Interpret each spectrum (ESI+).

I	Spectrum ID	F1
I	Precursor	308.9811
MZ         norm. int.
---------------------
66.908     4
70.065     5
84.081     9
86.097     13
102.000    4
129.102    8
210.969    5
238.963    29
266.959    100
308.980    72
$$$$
Small ions: 86.097 C5H12N+, 84.081 C5H10N+. No confident formula. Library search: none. It comes off at 2.2 min.

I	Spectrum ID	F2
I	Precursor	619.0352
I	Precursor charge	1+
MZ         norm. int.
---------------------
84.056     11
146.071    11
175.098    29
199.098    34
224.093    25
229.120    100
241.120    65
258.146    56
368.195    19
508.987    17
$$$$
Small ions: 146.071 C8H8N3+, 84.056 C3H6N3+. No confident formula. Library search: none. It comes off at 3.2 min.

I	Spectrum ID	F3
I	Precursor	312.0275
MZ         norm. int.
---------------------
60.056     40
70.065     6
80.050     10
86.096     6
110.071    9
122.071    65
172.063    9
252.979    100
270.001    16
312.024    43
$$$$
Small ions: 122.071 C6H8N3+, 110.071 C5H8N3+, 86.096 C5H12N+, 80.050 C5H6N+, 70.065 C4H8N+. No confident formula. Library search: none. It comes off at 2.7 min.

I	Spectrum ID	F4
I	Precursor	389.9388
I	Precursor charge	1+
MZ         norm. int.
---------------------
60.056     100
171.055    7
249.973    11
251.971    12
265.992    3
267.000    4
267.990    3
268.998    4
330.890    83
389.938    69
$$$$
Candidate ion formulas, none certain: C11H9BrN3O6S+ (score 0.22, explains 73%). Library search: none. It comes off at 2.5 min.

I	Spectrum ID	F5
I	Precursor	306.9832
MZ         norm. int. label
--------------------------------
70.065     5
158.048    4
184.931    4
197.080    4
208.972    4
228.064    4
236.966    30         C9H6BrN2O+ (loss of C2H2N2O)
264.961    100        C10H6BrN2O2+ (loss of CH2N2)
290.103    18
306.982    70         C11H8BrN4O2+ (precursor)
$$$$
Ion formula probably C11H8BrN4O2+. This ion alone may not settle the call. It comes off at 2.2 min.

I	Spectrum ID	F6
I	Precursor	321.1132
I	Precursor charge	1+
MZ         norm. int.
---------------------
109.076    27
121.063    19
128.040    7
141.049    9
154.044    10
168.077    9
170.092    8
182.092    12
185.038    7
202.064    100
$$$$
Small ions: 168.077 C7H10N3O2+, 109.076 C6H9N2+. No confident formula. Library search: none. It comes off at 3.0 min.

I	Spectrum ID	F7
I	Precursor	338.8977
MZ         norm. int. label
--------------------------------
72.045     36         C3H6NO+
90.055     100        C3H8NO2+
122.071    7
173.938    4
183.076    4
246.099    4
249.850    50         C5H2Br2NO+ (loss of C3H7NO2)
251.847    8
253.845    4
338.899    7          C8H9Br2N2O3+ (precursor)
$$$$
Ion formula probably C8H9Br2N2O3+. It comes off at 3.1 min.

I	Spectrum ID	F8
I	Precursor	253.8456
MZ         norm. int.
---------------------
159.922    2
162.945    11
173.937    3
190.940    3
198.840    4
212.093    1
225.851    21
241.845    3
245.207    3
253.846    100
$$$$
Likely inorganic or metal-containing ion. It comes off at 3.3 min.

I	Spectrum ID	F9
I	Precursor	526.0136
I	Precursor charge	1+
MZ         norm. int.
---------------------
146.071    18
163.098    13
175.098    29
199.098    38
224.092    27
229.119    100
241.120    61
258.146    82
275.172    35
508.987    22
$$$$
Losses from the precursor: NH3 to 508.987. Small ions: 163.098 C8H11N4+, 146.071 C8H8N3+. No confident formula. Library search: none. It comes off at 3.2 min.

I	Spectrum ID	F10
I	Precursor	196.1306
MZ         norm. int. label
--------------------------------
84.056     43         C3H6N3+ (loss of C4H8N4)
96.055     26         C4H6N3+ (loss of C3H8N4)
113.964    9
125.082    41         C5H9N4+ (loss of C2H5N3)
137.082    37         C6H9N4+ (loss of CH5N3)
150.077    48         C6H8N5+ (loss of CH6N2)
162.077    14
167.104    91         C6H11N6+ (loss of CH3N)
179.104    76         C7H11N6+ (loss of NH3)
196.131    100        C7H14N7+ (precursor)
$$$$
Ion formula probably C7H14N7+. It comes off at 2.5 min.

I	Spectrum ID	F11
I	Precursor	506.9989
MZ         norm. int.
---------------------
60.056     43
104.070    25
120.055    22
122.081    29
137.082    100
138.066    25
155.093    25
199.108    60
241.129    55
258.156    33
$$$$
Small ions: 155.093 C6H11N4O+, 138.066 C6H8N3O+, 137.082 C6H9N4+, 122.081 C4H12NO3+, 120.055 C6H6N3+, 104.070 C4H10NO2+. No confident formula. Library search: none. It comes off at 3.0 min.

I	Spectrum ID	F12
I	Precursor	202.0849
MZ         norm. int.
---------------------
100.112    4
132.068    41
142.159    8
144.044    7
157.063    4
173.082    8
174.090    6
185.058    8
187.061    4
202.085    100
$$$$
Losses from the precursor: NH3 to 185.058, CO to 174.090. Small ions: 173.082 C9H9N4+. No confident formula. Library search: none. It comes off at 2.2 min.

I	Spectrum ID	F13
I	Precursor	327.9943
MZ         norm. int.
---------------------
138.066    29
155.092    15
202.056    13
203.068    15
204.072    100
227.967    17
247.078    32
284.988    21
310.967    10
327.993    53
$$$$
Losses from the precursor: HNCO to 284.988. No confident formula. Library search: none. It comes off at 2.7 min.

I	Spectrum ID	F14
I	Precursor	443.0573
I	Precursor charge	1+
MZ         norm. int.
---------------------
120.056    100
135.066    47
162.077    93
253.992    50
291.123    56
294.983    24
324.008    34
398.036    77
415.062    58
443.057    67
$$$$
Losses from the precursor: CO to 415.062, CH3NO to 398.036. Small ions: 162.077 C7H8N5+, 135.066 C6H7N4+, 120.056 C6H6N3+. No confident formula. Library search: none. It comes off at 3.6 min.

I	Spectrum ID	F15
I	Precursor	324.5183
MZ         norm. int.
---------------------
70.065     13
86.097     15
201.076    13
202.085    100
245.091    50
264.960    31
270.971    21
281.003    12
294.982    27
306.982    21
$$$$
Small ions: 86.097 C5H12N+, 70.065 C4H8N+. No confident formula. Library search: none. It comes off at 2.5 min.

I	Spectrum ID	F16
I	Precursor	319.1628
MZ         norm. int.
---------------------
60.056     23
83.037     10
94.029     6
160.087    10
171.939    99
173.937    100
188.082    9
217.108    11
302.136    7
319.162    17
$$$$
Small ions: 160.087 C9H10N3+, 94.029 C5H4NO+. No confident formula. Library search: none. It comes off at 3.5 min.

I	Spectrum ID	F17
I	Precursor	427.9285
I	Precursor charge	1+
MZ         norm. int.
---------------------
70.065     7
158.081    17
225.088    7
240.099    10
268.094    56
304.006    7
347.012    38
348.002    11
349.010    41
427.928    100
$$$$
Small ions: 158.081 C7H12NO3+, 70.065 C4H8N+. No confident formula. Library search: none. It comes off at 2.7 min.

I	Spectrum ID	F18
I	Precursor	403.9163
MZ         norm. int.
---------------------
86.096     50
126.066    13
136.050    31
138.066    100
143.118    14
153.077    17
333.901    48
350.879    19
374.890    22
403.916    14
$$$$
Small ions: 153.077 C6H9N4O+, 143.118 C7H15N2O+, 138.066 C6H8N3O+, 126.066 C5H8N3O+, 86.096 C5H12N+. No confident formula. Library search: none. It comes off at 2.5 min.

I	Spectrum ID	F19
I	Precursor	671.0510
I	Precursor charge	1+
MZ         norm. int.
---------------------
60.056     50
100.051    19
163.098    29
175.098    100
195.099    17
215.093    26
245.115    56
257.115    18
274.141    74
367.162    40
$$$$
Small ions: 163.098 C8H11N4+, 100.051 C3H6N3O+. No confident formula. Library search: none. It comes off at 3.4 min.

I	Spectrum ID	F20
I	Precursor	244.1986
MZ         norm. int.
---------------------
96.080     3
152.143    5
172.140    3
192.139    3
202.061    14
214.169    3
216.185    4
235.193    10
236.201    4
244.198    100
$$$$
No confident formula. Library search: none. It comes off at 3.1 min.

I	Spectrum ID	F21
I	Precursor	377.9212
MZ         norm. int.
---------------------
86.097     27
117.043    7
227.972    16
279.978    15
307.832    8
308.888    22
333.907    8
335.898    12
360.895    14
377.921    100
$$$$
Likely inorganic or metal-containing ion. It comes off at 2.8 min.

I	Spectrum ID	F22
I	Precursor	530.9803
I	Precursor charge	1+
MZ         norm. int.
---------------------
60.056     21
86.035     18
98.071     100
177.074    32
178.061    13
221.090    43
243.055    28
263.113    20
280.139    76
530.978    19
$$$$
Small ions: 98.071 C4H8N3+. No confident formula. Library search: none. It comes off at 3.0 min.

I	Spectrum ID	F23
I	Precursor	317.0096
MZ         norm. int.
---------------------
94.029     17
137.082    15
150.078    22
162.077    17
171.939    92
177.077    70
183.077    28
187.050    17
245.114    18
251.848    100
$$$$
Small ions: 94.029 C5H4NO+. No confident formula. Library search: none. It comes off at 3.5 min.

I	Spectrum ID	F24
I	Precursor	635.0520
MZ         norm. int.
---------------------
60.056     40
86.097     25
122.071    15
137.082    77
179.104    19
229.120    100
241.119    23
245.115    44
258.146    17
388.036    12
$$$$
Small ions: 137.082 C6H9N4+, 122.071 C6H8N3+, 86.097 C5H12N+. No confident formula. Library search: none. It comes off at 3.5 min.

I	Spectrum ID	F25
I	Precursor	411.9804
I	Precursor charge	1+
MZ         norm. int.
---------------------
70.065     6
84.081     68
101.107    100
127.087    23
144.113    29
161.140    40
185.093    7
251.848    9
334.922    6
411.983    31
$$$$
Small ions: 161.140 C6H17N4O+, 144.113 C6H14N3O+, 127.087 C6H11N2O+, 101.107 C5H13N2+, 84.081 C5H10N+, 70.065 C4H8N+. No confident formula. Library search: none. It comes off at 3.2 min.

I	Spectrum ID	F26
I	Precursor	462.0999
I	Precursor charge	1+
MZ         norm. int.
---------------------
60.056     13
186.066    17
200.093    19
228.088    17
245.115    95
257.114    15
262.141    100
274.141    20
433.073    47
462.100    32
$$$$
No confident formula. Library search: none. It comes off at 3.5 min.

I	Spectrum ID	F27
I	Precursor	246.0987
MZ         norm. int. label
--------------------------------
159.055    12         C9H7N2O+ (loss of C2H5N3O)
178.120    15
187.050    51         C10H7N2O2+ (loss of CH5N3)
193.061    28
203.092    34         C10H11N4O+ (loss of HNCO)
205.131    61
217.072    51         C10H9N4O2+ (loss of CH3N)
229.072    44         C11H9N4O2+ (loss of NH3)
237.209    15
246.098    100        C11H12N5O2+ (precursor)
$$$$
Ion formula C11H12N5O2+; adduct and structure open. It comes off at 3.3 min.

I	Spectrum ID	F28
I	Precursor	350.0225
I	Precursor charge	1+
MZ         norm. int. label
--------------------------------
70.065     3
86.096     12         C5H12N+
120.081    9          C8H10N+
160.048    3
179.090    87         C6H12N4NaO+ (loss of C5H2BrNO)
205.069    5          C7H10N4NaO2+ (loss of C4H4BrN)
233.164    2
350.023    100        C11H14BrN5NaO2+ (precursor)
$$$$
C11H14BrN5NaO2+; most likely C11H14BrN5O2 as [M+Na]+. No structure assigned. This ion alone may not settle the call. It comes off at 2.5 min.

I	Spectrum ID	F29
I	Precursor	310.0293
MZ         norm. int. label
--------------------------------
60.056     29
95.060     14         C5H7N2+
122.071    60         C6H8N3+ (loss of C5H5BrN2O)
137.082    18         C6H9N4+ (loss of C5H4BrNO)
187.074    21         C10H9N3O+•
201.065    14
229.096    77
250.981    95         C10H8BrN2O+ (loss of CH5N3)
267.989    100
292.984    28
$$$$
Ion formula probably C11H13BrN5O+. This ion alone may not settle the call. It comes off at 2.6 min.

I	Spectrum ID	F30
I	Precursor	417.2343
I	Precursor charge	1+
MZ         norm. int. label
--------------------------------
70.065     18         C4H8N+
72.081     12         C4H10N+
86.097     100        C5H12N+
127.086    10         C6H11N2O+
129.102    16         C6H13N2O+
132.102    22         C6H14NO2+
201.123    10         C9H17N2O3+
243.134    12         C11H19N2O4+ (loss of C7H14N2O3)
247.128    10         C10H19N2O5+ (loss of C8H14N2O2)
286.140    18         C12H20N3O5+ (loss of C6H13NO2)
$$$$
C18H33N4O7+; most likely C18H32N4O7 as [M+H]+. No structure assigned. This scan alone may not settle the call. It comes off at 2.6 min.

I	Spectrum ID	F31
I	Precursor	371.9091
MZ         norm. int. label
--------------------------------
60.056     7
70.065     4
91.870     5
94.029     18         C5H4NO+
171.939    14         C5H3BrNO+ (loss of C5H5BrN4)
173.937    10
251.933    5
263.988    22         C9H7BrN5+ (loss of CHBrO)
292.990    13         C10H8BrN5O+•
371.909    100        C10H8Br2N5O+ (precursor)
$$$$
Tentatively Latonduine A, N=c1nc2c(c[nH]1)-c1c([nH]c(Br)c1Br)C(=O)NC2 (C10H7Br2N5O, [M+H]+). It comes off at 3.4 min.
Possible structures for C10H7Br2N5O [M+H]+ (probability): Latonduine A, N=c1nc2c(c[nH]1)-c1c([nH]c(Br)c1Br)C(=O)NC2, p=0.60; something else, p=0.40

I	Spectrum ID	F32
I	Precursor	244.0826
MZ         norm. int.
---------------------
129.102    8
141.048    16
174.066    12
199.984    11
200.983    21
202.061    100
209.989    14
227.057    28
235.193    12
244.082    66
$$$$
Losses from the precursor: NH3 to 227.057. Small ions: 129.102 C6H13N2O+. Candidate ion formulas, none certain: C11H10N5O2+ (score 0.26, explains 21%). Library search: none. It comes off at 2.7 min.

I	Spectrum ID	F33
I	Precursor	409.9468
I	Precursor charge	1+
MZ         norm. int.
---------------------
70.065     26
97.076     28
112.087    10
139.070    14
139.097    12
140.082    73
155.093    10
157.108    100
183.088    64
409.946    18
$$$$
Small ions: 157.108 C6H13N4O+, 155.093 C6H11N4O+, 140.082 C6H10N3O+, 139.097 C6H11N4+, 112.087 C5H10N3+, 97.076 C5H9N2+, 70.065 C4H8N+. No confident formula. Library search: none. It comes off at 3.2 min.

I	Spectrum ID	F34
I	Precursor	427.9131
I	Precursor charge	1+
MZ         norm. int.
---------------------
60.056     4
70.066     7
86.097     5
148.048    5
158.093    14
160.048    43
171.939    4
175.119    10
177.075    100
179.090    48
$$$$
Small ions: 158.093 C6H12N3O2+, 86.097 C5H12N+, 70.066 C4H8N+. No confident formula. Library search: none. It comes off at 3.3 min.

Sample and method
Source given for the study: environmental samples
Mass spectrometer: Q Exactive
Study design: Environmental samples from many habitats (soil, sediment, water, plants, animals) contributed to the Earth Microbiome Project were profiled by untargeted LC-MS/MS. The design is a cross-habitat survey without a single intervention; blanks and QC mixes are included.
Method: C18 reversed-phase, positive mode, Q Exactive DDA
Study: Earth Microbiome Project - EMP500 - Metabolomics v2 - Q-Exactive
